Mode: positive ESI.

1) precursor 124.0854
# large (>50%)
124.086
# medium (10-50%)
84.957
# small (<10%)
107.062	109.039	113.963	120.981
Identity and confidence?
Tentative composition C6H10N3+. RT 550 s.

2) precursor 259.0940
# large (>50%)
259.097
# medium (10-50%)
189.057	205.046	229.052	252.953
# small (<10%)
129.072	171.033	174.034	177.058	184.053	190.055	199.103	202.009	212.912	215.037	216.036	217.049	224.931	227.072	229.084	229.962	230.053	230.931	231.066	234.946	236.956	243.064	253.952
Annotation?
Tentative composition C15H15O4+. RT 550 s.

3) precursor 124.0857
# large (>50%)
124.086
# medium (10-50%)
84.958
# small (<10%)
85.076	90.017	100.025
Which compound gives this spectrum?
Tentative composition C6H10N3+. A better scan would help confirm this. RT 551 s.

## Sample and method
Organism: Citrus sinensis
Acquired on: maXis 4G
Preparation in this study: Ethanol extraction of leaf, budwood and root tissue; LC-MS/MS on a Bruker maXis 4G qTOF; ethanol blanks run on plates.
Material: Budwood
Genotype: rootstock Sour Orange
Setting: orchard grove
Extract: ethanol
Health: Survivor
Strain: Parson Brown scion
Disease rating: 2
Title: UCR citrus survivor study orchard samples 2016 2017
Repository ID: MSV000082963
